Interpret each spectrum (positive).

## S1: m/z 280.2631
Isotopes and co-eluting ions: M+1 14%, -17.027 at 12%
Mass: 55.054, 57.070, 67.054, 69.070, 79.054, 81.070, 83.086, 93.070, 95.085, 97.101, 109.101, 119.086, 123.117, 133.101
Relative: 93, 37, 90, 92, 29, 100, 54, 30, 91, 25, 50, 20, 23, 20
ion: C4H7+, C4H9+, C5H7+, C5H9+, C6H7+, C6H9+, C6H11+, C7H9+, C7H11+, C7H13+, C8H13+, C9H11+, C9H15+, C10H13+
-> Tentatively the lipid FA 18:2 amide (C18H33NO, [M+H]+). Estimated probability 0.65. tR 0.8 min. Collision energy 50.

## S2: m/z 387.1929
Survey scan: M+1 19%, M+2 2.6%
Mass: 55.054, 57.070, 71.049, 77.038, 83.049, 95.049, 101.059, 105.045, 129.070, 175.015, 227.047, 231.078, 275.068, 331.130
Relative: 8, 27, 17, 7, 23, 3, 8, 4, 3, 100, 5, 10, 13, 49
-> Tentative composition C21H27N2O5+. tR 0.8 min. Collision energy 50.

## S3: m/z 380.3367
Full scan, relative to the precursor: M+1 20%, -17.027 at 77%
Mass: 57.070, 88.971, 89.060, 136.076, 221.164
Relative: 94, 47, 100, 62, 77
ion: C4H9+, -, -, -, -
-> Tentatively 3,6,9,12-Tetraoxatetracosan-1-ol, CCCCCCCCCCCCOCCOCCOCCOCCO or a related isomer (C20H42O5, [M+NH4]+). Class: Organooxygen compounds. Estimated probability 0.60. tR 0.8 min. Collision energy 50.
Possible structures for C20H42O5 [M+NH4]+ (probability): 3,6,9,12-Tetraoxatetracosan-1-ol, CCCCCCCCCCCCOCCOCCOCCOCCO 60%; other 40%

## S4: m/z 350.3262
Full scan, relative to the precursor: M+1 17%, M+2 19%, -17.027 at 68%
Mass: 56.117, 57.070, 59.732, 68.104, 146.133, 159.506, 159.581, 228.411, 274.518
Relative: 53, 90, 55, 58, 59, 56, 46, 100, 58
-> Tentative composition C19H44NO4+. This ion alone may not settle the call. Much of the strong signal is not assigned to this ion. tR 0.8 min. Collision energy 50.

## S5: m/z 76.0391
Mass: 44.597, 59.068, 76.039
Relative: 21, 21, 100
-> Tentative composition C2H6NO2+. This scan alone may not settle the call. tR 0.8 min. Collision energy 50.

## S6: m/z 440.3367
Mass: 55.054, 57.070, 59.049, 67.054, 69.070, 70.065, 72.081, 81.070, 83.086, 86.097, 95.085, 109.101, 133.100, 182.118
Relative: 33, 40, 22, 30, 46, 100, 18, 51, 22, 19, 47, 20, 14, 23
ion: C4H7+, C4H9+, C3H7O+, C5H7+, C5H9+, C4H8N+, C4H10N+, C6H9+, C6H11+, C5H12N+, C7H11+, C8H13+, C10H13+, C10H16NO2+
-> C25H46NO5+; most likely C25H45NO5 as [M+H]+. No structure assigned. Estimated probability 0.76. The spectrum may be mixed. tR 0.8 min. Collision energy 50.
Possible structures for C25H45NO5 [M+H]+ (probability): CCCCCCCCCCCC(CC1OC(=O)C1CCCCCC)OC(=O)CNC=O 18%; Panclicin C, CCCCCCCC(CC1OC(=O)C1CCCCCCCC(C)C)OC(=O)CNC=O 7%; Panclicin D, CCCCCCCCCCC1C(=O)OC1CC(CCCCCCC)OC(=O)CNC=O 3%; other 72%

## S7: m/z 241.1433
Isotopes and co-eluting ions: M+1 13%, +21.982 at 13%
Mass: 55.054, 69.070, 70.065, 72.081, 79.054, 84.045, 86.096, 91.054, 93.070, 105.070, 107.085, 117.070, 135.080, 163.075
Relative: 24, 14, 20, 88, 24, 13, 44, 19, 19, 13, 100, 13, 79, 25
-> Low-mass fragments fit 135.080 C9H11O+, 107.085 C8H11+, 105.070 C8H9+, 93.070 C7H9+, 91.054 C7H7+, 86.096 C5H12N+, 79.054 C6H7+, 72.081 C4H10N+, 70.065 C4H8N+, 69.070 C5H9+, 55.054 C4H7+. Commonly read as 91.054 (benzyl or tropylium), 86.096 (leucine or isoleucine immonium), 70.065 (proline immonium), though other structures fit. tR 0.8 min. Collision energy 50.

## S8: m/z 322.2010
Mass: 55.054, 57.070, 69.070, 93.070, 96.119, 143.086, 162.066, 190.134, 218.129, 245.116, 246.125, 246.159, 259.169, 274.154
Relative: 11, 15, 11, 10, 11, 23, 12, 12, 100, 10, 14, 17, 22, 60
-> Composition C18H28NO4+; not identified further. This scan alone may not settle the call. The spectrum may be mixed. tR 0.8 min. Collision energy 50.

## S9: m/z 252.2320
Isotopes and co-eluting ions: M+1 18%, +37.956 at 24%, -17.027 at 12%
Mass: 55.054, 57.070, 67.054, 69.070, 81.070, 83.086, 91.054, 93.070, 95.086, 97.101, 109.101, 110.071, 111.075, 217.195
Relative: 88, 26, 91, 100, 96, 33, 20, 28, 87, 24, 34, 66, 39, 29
ion: C4H7+, C4H9+, C5H7+, C5H9+, C6H9+, C6H11+, C7H7+, C7H9+, C7H11+, C7H13+, C8H13+, -, -, C16H25+ (H2O + NH3 lost)
-> Tentatively the lipid FA 16:2 amide (C16H29NO, [M+H]+). Estimated probability 0.51. tR 0.8 min. Collision energy 50.

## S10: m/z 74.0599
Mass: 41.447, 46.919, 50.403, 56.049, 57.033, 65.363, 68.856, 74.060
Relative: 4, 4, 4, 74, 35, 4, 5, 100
ion: -, -, -, C3H6N+ (H2O lost), C3H5O+ (NH3 lost), -, -, precursor
-> C3H8NO+; most likely C3H7NO as [M+H]+. No structure assigned. Estimated probability 0.72. tR 0.8 min. Collision energy 50.
Possible structures for C3H7NO [M+H]+ (probability): 2-aminoprop-2-en-1-ol, C=C(N)CO 28%; Propanamide, CCC(N)=O 13%; Aminoacetone, CC(=O)CN 9%; N-Methylacetamide, CNC(C)=O 9%; other 41%

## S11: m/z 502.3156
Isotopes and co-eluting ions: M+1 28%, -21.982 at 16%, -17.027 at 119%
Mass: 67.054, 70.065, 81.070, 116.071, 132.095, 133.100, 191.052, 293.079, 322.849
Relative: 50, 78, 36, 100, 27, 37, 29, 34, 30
ion: C5H7+, C4H8N+, C6H9+, C5H10NO2+, -, C10H13+, -, -, -
-> Tentative composition C29H44NO6+. This scan alone may not settle the call. Estimated probability 0.87. tR 0.8 min. Collision energy 50.

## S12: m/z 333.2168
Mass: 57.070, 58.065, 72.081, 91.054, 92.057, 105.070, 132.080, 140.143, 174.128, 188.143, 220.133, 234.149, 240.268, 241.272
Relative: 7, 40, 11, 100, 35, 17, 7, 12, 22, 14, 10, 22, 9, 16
ion: C4H9+, C3H8N+, C4H10N+, C7H7+, -, C8H9+, C9H10N+, C9H18N+, C12H16N+, C13H18N+, C13H18NO2+, C14H20NO2+ (C5H9NO lost), -, -
-> Tentative composition C19H29N2O3+. Estimated probability 0.76. The spectrum may be mixed. tR 0.8 min. Collision energy 50.

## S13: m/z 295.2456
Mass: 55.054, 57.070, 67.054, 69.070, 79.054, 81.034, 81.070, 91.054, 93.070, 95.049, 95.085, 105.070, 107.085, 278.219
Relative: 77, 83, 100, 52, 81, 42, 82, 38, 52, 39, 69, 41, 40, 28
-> Composition C18H32NO2+; not identified further. What was isolated is the M+1 isotope of that ion. Estimated probability 0.91. The spectrum may be mixed. tR 0.8 min. Collision energy 50.

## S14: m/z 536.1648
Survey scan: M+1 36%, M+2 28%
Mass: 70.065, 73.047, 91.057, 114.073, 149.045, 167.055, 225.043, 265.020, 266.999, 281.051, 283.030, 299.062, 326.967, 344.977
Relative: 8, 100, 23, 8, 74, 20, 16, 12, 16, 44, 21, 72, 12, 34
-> Low-mass fragments fit 70.065 C4H8N+. tR 0.8 min. Collision energy 50.

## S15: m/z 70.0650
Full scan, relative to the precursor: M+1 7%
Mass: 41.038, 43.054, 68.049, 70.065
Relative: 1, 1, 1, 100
ion: C3H5+ (CH3N lost), C3H7+ (HCN lost), -, precursor
-> Composition C4H8N+; not identified further. Estimated probability 0.99. tR 0.8 min. Collision energy 50.

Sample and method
Organism or sample type: Escherichia coli
Instrument: Thermo Orbitrap Exploris 240
Sample metadata: strain: clinical isolate; time: 2 h; material: culture supernatant; dose: 4x MIC
Title: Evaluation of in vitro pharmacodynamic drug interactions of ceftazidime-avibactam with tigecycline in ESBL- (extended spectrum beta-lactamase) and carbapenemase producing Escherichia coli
